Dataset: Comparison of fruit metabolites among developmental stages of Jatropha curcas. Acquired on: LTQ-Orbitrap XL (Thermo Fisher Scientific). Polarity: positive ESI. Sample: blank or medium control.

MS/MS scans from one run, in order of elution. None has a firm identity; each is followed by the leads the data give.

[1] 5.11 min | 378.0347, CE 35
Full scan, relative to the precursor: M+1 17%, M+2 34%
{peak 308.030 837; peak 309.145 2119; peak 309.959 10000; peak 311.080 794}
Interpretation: Reads as inorganic or metal-containing ion.

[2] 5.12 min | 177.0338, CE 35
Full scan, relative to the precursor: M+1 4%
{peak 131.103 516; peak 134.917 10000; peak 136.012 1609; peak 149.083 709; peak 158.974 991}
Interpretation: Reads as inorganic or metal-containing ion. This scan alone may not settle the call.

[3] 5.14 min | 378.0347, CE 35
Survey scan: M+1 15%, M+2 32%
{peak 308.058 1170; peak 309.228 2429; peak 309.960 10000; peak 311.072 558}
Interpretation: Reads as inorganic or metal-containing ion. This scan alone may not settle the call.

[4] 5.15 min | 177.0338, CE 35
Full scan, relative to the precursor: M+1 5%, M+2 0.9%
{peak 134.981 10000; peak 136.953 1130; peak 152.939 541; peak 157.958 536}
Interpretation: Reads as inorganic or metal-containing ion. This scan alone may not settle the call.

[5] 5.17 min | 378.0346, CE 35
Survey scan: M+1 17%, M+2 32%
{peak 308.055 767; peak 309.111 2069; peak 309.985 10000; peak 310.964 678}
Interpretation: Reads as inorganic or metal-containing ion.

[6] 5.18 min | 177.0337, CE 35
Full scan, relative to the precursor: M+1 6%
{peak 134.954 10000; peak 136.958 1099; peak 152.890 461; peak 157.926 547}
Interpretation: Reads as inorganic or metal-containing ion. This scan alone may not settle the call.

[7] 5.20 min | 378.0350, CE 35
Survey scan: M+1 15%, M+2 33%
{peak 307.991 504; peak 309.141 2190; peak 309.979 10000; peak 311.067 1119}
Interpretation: Reads as inorganic or metal-containing ion. This scan alone may not settle the call.

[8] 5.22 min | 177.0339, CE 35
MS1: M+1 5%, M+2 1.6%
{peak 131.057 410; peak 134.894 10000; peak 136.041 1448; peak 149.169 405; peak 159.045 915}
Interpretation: Reads as inorganic or metal-containing ion. This scan alone may not settle the call.

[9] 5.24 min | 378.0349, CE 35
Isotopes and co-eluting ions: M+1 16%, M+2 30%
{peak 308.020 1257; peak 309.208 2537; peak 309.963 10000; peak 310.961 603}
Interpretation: Reads as inorganic or metal-containing ion. This scan alone may not settle the call.

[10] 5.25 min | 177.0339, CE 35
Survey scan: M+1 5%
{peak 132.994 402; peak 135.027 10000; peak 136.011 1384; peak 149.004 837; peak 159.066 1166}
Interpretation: Reads as inorganic or metal-containing ion. This scan alone may not settle the call.

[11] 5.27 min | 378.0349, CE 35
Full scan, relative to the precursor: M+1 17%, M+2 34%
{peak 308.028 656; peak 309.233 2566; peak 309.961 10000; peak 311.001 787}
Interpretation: Reads as inorganic or metal-containing ion.

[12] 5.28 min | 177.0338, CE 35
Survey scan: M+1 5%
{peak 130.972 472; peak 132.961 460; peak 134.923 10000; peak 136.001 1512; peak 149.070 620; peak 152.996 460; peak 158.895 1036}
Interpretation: Reads as inorganic or metal-containing ion. This scan alone may not settle the call.

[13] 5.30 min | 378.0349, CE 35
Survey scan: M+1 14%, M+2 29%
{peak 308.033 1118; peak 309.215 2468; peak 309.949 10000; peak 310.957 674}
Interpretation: Reads as inorganic or metal-containing ion.

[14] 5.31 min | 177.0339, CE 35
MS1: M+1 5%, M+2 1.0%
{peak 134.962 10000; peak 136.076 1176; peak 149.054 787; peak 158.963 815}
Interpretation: Reads as inorganic or metal-containing ion. This scan alone may not settle the call.

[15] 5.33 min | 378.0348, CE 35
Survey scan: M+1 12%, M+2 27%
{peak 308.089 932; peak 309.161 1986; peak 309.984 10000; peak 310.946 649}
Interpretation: Reads as inorganic or metal-containing ion.

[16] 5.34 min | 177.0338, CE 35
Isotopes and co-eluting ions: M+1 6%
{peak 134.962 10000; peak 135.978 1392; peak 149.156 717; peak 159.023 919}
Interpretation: Reads as inorganic or metal-containing ion. This scan alone may not settle the call.

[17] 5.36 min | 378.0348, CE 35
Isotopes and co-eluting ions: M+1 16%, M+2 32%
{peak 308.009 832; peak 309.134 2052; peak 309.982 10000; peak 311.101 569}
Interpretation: Reads as inorganic or metal-containing ion. This scan alone may not settle the call.

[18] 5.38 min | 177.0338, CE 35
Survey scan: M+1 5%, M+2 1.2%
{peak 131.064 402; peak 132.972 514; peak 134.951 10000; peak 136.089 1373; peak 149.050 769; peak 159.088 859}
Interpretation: Reads as inorganic or metal-containing ion. This scan alone may not settle the call.

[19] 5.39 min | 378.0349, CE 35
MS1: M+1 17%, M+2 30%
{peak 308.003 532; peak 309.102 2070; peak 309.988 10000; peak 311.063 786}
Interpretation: Reads as inorganic or metal-containing ion. This scan alone may not settle the call.

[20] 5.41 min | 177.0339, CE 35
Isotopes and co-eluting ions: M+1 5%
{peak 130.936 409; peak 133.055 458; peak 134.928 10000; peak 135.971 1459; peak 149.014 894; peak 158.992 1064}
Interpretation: Reads as inorganic or metal-containing ion. This scan alone may not settle the call.

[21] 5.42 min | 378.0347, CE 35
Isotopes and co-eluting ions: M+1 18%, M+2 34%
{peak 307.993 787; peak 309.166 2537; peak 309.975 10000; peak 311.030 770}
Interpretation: Reads as inorganic or metal-containing ion.

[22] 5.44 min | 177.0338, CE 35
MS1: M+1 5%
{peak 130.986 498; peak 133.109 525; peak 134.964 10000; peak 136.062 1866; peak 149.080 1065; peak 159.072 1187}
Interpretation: Reads as inorganic or metal-containing ion.

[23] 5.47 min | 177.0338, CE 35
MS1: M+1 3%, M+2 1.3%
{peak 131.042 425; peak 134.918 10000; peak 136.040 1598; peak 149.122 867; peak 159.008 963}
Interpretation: Reads as inorganic or metal-containing ion. This scan alone may not settle the call.

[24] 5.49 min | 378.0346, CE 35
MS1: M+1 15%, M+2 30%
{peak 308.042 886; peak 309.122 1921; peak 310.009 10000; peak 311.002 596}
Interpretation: Reads as inorganic or metal-containing ion. This scan alone may not settle the call.

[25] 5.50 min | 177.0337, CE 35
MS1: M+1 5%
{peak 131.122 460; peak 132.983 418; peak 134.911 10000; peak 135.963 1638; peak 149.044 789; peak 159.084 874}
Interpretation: Reads as inorganic or metal-containing ion.

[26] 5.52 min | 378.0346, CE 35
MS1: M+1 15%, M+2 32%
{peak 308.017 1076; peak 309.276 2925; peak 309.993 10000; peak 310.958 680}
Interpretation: Reads as inorganic or metal-containing ion. This scan alone may not settle the call.

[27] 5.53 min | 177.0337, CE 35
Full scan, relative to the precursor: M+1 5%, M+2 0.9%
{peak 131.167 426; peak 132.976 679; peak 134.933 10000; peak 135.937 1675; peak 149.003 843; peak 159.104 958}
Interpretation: Reads as inorganic or metal-containing ion. This scan alone may not settle the call.

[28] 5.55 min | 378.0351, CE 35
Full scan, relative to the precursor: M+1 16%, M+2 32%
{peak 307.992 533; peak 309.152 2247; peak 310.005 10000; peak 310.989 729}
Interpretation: Reads as inorganic or metal-containing ion. This scan alone may not settle the call.

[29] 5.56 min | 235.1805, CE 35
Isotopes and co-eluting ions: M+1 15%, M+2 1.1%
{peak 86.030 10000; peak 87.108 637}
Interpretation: Ion formula probably C14H23N2O+. Much of the strong signal is not assigned to this ion.

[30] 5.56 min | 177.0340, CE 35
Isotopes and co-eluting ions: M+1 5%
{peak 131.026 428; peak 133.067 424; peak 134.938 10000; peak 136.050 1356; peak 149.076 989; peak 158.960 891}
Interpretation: Reads as inorganic or metal-containing ion. This scan alone may not settle the call.
